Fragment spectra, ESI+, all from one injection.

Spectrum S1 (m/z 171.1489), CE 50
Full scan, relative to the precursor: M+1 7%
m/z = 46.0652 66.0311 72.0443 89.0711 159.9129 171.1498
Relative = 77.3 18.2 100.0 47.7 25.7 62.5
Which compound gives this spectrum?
Ion C9H19N2O+, likely [M+H]+ of C9H18N2O; structure open. Class: Organic carbonic acids and derivatives. (p = 0.87). Retention time: 8.7 min.
Assigned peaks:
171.1498 precursor
89.0711 C3H9N2O+ (loss of C6H10)
72.0443 C3H6NO+ (loss of C6H13N)
46.0652 C2H8N+
Structure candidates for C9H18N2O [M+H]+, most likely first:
3-Cyclohexyl-1,1-dimethylurea, CN(C)C(=O)NC1CCCCC1 (0.15)
not listed (0.85)

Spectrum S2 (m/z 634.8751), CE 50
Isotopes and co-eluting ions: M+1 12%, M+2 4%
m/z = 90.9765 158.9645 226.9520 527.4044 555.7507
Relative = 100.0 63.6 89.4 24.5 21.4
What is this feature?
Likely inorganic or metal-containing ion. (p = 0.65). Retention time: 8.7 min.

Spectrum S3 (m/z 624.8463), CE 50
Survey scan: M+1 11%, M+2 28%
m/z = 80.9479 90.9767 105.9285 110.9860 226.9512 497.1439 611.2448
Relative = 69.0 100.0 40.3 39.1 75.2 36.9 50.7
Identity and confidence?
Likely inorganic or metal-containing ion. (p = 0.65). Retention time: 8.7 min.

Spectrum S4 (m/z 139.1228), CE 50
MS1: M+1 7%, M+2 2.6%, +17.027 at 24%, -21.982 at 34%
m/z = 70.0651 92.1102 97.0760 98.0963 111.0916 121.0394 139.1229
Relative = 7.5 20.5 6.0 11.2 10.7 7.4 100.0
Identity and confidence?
The ion is C8H15N2+. (p = 0.99). Retention time: 8.7 min.
Assigned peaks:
139.1229 precursor
111.0916 C6H11N2+ (loss of C2H4)
98.0963 C6H12N+ (loss of C2H3N)
97.0760 C5H9N2+ (loss of C3H6)
70.0651 C4H8N+ (loss of C4H7N)

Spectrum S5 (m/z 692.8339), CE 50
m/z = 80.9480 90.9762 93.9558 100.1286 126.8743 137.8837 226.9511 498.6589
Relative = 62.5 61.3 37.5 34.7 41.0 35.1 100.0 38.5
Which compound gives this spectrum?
Likely inorganic or metal-containing ion. (p = 0.65). Retention time: 8.7 min.

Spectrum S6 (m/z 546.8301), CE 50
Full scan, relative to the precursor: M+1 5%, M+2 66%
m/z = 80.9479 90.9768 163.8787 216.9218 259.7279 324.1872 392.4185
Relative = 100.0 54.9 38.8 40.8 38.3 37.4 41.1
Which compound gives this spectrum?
Likely inorganic or metal-containing ion. (p = 0.65). Retention time: 8.7 min.

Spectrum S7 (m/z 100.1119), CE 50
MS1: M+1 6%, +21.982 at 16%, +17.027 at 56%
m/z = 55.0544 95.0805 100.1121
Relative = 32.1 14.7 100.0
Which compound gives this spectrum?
The ion is C6H14N+. A better scan would help confirm this. (p = 0.98). Retention time: 8.7 min.
Assigned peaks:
100.1121 precursor
55.0544 C4H7+ (loss of C2H7N)

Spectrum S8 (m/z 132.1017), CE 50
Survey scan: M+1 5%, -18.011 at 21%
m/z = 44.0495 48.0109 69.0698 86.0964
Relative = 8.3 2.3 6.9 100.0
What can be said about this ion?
[M+H]+ of C6H13NO2; probably Leucine, CC(C)CC(N)C(=O)O or a near isomer. Class: Carboxylic acids and derivatives. (p = 0.82). Retention time: 8.7 min.
Assigned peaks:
86.0964 C5H12N+ (loss of CH2O2)
69.0698 C5H9+ (loss of CH5NO2)
44.0495 C2H6N+ (loss of C4H8O2)
Structure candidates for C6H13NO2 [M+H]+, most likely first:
Leucine, CC(C)CC(N)C(=O)O (0.82)
not listed (0.18)

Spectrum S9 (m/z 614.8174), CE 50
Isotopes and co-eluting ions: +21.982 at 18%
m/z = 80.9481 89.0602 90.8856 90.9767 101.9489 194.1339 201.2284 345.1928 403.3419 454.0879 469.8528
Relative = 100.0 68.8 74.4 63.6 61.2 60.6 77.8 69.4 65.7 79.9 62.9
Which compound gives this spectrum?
Likely inorganic or metal-containing ion. A better scan would help confirm this. (p = 0.78). Retention time: 8.7 min.

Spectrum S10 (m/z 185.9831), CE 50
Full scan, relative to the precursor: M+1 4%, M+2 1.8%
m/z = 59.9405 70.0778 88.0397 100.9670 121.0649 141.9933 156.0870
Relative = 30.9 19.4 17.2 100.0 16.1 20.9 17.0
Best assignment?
Likely inorganic or metal-containing ion. (p = 0.80). Retention time: 8.7 min.

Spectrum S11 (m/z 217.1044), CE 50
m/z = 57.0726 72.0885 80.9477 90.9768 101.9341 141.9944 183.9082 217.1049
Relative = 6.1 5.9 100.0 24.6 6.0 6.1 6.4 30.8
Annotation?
Likely inorganic or metal-containing ion. A better scan would help confirm this. (p = 0.78) The spectrum may be mixed. Retention time: 8.7 min.

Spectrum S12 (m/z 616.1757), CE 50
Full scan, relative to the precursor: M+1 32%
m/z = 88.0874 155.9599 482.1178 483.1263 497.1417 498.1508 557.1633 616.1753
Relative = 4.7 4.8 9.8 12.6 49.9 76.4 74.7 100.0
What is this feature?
Tentative formulas, best first: C28H30N3O13+, score 0.08. Retention time: 8.7 min.

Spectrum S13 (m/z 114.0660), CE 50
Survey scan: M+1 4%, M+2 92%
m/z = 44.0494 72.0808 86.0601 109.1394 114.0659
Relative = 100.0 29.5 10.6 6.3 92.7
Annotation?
Ion C4H8N3O+, likely [M+H]+ of C4H7N3O; structure open. (p = 0.84). Retention time: 8.7 min.
Assigned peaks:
114.0659 precursor
44.0494 C2H6N+ (loss of C2H2N2O)
Structure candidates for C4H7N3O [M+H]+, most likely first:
Creatinine, CN1CC(=O)NC1=N (0.34)
not listed (0.66)

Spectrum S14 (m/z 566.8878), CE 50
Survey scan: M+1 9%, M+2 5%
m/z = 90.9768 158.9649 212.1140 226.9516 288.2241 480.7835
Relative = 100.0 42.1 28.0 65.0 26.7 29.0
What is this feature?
Likely inorganic or metal-containing ion. (p = 0.80). Retention time: 8.7 min.

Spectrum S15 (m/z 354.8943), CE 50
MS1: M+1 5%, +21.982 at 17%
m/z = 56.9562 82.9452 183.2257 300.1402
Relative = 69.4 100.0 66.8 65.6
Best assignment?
Likely inorganic or metal-containing ion. A better scan would help confirm this. (p = 0.78). Retention time: 8.7 min.

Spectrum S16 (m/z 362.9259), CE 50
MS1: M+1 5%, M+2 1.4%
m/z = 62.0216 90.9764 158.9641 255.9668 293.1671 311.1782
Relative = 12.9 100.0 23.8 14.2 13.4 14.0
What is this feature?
Likely inorganic or metal-containing ion. (p = 0.65). Retention time: 8.7 min.

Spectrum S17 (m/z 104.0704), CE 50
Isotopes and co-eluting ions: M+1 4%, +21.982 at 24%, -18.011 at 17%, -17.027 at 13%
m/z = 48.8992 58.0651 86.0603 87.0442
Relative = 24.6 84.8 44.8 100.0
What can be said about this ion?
The ion is C4H10NO2+. (p = 1.00). Retention time: 8.7 min.
Assigned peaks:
87.0442 C4H7O2+ (loss of NH3)
86.0603 C4H8NO+ (loss of H2O)
58.0651 C3H8N+ (loss of CH2O2)
Structure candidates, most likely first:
gamma-Butyrolactone, O=C1CCCO1 as [M+NH4]+ (0.30)
gamma-Aminobutyric acid, NCCCC(=O)O as [M+H]+ (0.04)
not listed (0.66)

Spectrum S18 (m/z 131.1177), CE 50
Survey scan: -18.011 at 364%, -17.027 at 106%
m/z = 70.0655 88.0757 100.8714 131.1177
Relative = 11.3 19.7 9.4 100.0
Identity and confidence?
Ion C6H15N2O+, likely [M+H]+ of C6H14N2O; structure open. (p = 0.90). Retention time: 8.7 min.
Assigned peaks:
131.1177 precursor
88.0757 C4H10NO+ (loss of C2H5N)
70.0655 C4H8N+ (loss of C2H7NO)
Structure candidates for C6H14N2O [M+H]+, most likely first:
1-Piperazineethanol, OCCN1CCNCC1 (0.10)
not listed (0.90)

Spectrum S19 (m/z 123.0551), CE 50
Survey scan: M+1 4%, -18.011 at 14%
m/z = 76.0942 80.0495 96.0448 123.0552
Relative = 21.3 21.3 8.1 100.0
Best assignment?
Ion C6H7N2O+, likely [M+H]+ of C6H6N2O; structure open. (p = 0.84). Retention time: 8.7 min.
Assigned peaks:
123.0552 precursor
96.0448 C5H6NO+ (loss of HCN)
80.0495 C5H6N+ (loss of HNCO)
Structure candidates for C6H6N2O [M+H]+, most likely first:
Nicotinamide, NC(=O)c1cccnc1 (0.49)
Isonicotinamide, NC(=O)c1ccncc1 (0.16)
4H-pyrrolo[1,2-e][1,2,5]oxadiazine, C1=NOc2cccn2C1 (0.05)
not listed (0.30)

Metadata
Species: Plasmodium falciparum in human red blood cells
MS platform: Thermo Orbitrap Exploris 240
This injection: treatment: vehicle (DMSO); time: 12 h; strain: PfD7-GFP; health: infected; material: red blood cells; chromatography: HILIC; Atlantis Premier BEH Z-HILIC (100 x 2.1mm, 1.7um)
Title: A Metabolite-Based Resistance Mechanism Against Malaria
